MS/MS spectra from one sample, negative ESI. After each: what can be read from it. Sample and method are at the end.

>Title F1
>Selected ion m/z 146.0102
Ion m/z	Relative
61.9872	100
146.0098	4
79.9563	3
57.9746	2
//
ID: Reads as inorganic or metal-containing ion. This scan alone may not settle the call. (p = 0.78). Observed at 854 s. Energy setting: 30.

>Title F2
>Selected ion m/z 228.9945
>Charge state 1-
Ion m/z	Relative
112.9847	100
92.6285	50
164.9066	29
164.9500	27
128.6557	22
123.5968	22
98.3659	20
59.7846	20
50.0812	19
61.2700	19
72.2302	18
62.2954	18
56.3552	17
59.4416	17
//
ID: Tentative composition C4H3F6O4-. Some main peaks are unassigned, so the spectrum may be mixed. Observed at 857 s. Energy setting: 30.

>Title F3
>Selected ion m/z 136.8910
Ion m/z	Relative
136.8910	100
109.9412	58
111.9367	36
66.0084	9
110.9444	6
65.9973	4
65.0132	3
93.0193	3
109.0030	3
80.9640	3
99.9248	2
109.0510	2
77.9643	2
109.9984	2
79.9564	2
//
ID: Reads as inorganic or metal-containing ion. (p = 0.80) The spectrum may be mixed. Observed at 857 s. Energy setting: 30.

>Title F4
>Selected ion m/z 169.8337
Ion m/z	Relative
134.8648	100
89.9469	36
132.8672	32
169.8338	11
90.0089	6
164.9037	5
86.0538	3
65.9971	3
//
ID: Reads as inorganic or metal-containing ion. (p = 0.80). Observed at 874 s. Energy setting: 30.

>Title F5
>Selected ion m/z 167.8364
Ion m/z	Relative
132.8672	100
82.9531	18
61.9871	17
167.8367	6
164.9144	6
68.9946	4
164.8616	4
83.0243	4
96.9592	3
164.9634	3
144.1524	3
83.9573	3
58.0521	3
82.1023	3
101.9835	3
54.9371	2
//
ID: Reads as inorganic or metal-containing ion. (p = 0.80). Observed at 882 s. Energy setting: 30.

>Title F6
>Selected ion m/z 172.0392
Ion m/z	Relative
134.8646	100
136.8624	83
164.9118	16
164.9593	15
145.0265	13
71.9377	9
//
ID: Reads as inorganic or metal-containing ion. This scan alone may not settle the call. (p = 0.78). Observed at 882 s. Energy setting: 30.

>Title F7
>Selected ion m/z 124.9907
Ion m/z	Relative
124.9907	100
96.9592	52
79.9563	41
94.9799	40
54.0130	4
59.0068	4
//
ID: Reads as inorganic or metal-containing ion. (p = 0.80). Observed at 885 s. Energy setting: 30.

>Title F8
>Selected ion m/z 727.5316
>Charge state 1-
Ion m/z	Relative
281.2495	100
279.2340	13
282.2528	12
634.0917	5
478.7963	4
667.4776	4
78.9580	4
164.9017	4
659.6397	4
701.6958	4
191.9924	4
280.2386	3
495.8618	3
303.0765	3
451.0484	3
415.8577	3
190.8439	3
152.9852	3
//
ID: Tentative composition C41H76O8P-. Observed at 890 s. Energy setting: 30.

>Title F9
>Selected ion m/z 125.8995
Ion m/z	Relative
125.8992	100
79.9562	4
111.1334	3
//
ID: Reads as inorganic or metal-containing ion. This scan alone may not settle the call. (p = 0.78) The spectrum may be mixed. Observed at 890 s. Energy setting: 30.

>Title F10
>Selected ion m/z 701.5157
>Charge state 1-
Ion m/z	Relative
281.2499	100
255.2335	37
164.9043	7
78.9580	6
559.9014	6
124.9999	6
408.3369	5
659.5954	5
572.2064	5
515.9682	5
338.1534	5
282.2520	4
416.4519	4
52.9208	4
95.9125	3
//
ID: The ion is C39H74O8P-. This scan alone may not settle the call. Observed at 892 s. Energy setting: 30.

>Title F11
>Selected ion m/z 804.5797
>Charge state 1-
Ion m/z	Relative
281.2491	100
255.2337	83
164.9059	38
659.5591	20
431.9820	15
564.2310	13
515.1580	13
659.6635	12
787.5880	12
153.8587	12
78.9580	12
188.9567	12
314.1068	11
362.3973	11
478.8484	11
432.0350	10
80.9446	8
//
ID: The ion is C43H83NO10P-. This scan alone may not settle the call. Observed at 895 s. Energy setting: 30.

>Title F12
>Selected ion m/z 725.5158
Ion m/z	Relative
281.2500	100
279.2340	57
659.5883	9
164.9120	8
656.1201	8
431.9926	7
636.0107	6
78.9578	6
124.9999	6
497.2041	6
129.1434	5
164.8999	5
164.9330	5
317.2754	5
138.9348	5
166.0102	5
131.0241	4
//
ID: Ion C41H74O8P-, likely [M-H]- of C41H75O8P; structure open. Observed at 895 s. Energy setting: 30.

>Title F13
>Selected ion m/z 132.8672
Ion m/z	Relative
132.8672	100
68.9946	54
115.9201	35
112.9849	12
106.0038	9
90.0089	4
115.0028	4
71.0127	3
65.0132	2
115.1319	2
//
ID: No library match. No confident formula. Observed at 903 s. Energy setting: 30.

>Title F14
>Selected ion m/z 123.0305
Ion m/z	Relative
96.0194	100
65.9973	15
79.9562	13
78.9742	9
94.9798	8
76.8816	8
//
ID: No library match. No confident formula. Losses from the precursor: HCN to 96.0194. Observed at 925 s. Energy setting: 30.

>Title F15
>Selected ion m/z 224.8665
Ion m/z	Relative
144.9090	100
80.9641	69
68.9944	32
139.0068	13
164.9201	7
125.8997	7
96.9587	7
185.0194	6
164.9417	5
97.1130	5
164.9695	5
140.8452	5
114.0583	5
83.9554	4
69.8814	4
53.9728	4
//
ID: Reads as inorganic or metal-containing ion. (p = 0.80). Observed at 925 s. Energy setting: 30.

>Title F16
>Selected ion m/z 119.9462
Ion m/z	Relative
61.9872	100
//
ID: Reads as inorganic or metal-containing ion. (p = 0.65). Observed at 927 s. Energy setting: 30.

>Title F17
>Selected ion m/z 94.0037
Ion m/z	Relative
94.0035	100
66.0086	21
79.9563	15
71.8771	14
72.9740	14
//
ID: Reads as inorganic or metal-containing ion. (p = 0.65). Observed at 929 s. Energy setting: 30.

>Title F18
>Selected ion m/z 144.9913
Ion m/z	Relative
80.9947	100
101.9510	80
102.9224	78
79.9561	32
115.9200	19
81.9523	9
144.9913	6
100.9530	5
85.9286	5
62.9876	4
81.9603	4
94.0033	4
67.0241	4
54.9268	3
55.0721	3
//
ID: Reads as inorganic or metal-containing ion. (p = 0.80). Observed at 930 s. Energy setting: 30.

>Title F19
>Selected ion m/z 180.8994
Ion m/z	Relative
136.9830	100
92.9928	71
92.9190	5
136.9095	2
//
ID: Reads as inorganic or metal-containing ion. (p = 0.80) The spectrum may be mixed. Observed at 937 s. Energy setting: 30.

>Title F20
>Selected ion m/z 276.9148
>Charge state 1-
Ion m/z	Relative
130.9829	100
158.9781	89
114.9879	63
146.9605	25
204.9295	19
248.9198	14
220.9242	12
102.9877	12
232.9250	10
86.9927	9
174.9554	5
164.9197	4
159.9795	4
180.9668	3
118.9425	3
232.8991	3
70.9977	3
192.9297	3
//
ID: Reads as inorganic or metal-containing ion. (p = 0.80). Observed at 937 s. Energy setting: 30.

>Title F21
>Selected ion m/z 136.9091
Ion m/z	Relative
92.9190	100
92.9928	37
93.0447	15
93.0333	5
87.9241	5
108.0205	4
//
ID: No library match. No confident formula. Losses from the precursor: CO2 to 92.9190. The spectrum may be mixed. Observed at 939 s. Energy setting: 30.

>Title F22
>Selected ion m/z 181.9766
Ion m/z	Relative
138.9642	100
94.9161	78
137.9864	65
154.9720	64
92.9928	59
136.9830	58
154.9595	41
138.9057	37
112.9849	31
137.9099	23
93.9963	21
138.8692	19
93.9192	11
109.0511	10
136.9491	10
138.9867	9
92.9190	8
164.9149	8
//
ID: Reads as inorganic or metal-containing ion. (p = 0.80). Observed at 939 s. Energy setting: 30.

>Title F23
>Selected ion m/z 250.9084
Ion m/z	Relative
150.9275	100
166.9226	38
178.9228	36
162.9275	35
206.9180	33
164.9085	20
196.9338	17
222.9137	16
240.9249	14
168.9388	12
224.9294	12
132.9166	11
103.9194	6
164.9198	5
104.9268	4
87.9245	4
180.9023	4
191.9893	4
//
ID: Reads as inorganic or metal-containing ion. (p = 0.80). Observed at 941 s. Energy setting: 30.

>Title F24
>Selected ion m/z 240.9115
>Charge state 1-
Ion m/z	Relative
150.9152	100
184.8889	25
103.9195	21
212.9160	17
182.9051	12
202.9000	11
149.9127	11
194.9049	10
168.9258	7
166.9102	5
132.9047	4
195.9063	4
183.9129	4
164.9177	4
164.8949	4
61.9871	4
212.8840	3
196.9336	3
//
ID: Reads as inorganic or metal-containing ion. (p = 0.80). Observed at 944 s. Energy setting: 30.

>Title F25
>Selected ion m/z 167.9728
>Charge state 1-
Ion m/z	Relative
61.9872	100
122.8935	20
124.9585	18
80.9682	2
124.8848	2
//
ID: Reads as inorganic or metal-containing ion. (p = 0.80). Observed at 945 s. Energy setting: 30.

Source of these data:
Source: Homo sapiens
Mass spectrometer: Thermo Q Exactive Orbitrap
Time: 24 h
Strain: T24 bladder cancer cell line
Treatment: normoxia (control)
Material: cultured cells
Method: negative mode, reversed phase
Sample: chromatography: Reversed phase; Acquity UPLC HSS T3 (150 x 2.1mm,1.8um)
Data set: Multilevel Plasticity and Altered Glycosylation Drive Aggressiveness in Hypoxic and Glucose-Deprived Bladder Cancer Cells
